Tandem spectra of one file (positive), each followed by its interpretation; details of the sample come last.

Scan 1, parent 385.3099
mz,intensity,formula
159.1160,35,C12H15+
185.1294,49,
187.1488,39,C14H19+
199.1480,34,C15H19+
213.1625,51,C16H21+
227.1810,51,
239.1798,50,C18H23+
295.2402,47,
349.2902,47,
367.3000,100,C26H39O+ (H2O lost)
Which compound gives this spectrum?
Ion C26H41O2+, likely [M+H-2H2O]+ of C26H44O4; structure open. RT = 5.7 min.
Chance of each structure for C26H44O4 [M+H-2H2O]+: CCC(=O)CCC(C)C1CCC2C3C(O)CC4CC(O)CCC4(C)C3CC(O)C12C 0.46; CC(=O)CCC(C)C1CCC2C3C(O)CC4(C)CC(O)CCC4(C)C3CC(O)C12C 0.05; not listed 0.49

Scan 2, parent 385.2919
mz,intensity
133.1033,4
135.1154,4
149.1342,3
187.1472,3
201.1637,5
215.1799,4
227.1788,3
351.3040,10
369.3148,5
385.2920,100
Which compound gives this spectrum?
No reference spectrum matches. No formula scored well. Neutral losses: H2S to 351.3040. RT = 6.5 min

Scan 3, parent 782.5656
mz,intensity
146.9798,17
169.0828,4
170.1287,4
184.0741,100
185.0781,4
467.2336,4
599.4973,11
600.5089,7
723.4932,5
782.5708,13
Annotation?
The ion is C42H82NNaO8P+. RT = 9.1 min

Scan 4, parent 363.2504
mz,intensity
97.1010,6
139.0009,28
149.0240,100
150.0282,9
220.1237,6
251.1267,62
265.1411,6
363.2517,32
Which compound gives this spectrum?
Ion formula probably C20H36NaO4+. The call may need more than this one scan. RT = 7.8 min

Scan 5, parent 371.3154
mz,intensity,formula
101.0601,100,C5H9O2+
102.0646,10,
111.0449,70,
112.0479,8,
129.0552,67,C6H9O3+
147.0650,28,C6H11O4+
148.0694,5,
268.2671,3,
369.4283,9,
Annotation?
Likely Di(2-ethylhexyl) adipate, CCCCC(CC)COC(=O)CCCCC(=O)OCC(CC)CCCC (C22H42O4, [M+H]+). Likely class: Fatty Acyls. RT = 8.1 min.
Chance of each structure for C22H42O4 [M+H]+: Di(2-ethylhexyl) adipate, CCCCC(CC)COC(=O)CCCCC(=O)OCC(CC)CCCC 0.84; not listed 0.16

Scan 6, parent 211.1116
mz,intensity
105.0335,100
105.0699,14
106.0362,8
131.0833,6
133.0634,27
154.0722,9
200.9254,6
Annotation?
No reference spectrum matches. Formula candidates: C15H15O+, score 0.78. Under C15H15O+: main product ions: 105.0699 C8H9+, 105.0335 C7H5O+. Neutral losses: C6H6 to 133.0634. RT = 5.8 min

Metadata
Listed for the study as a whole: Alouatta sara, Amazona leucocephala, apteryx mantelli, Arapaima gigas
Instrument: maXis
Material: gall bladder
Extract: methanol (100%)
Method: positive ESI, C18, maXis qTOF
Order: anura
Study: BileAcid - AnimalExtracts 88 positive
Accession: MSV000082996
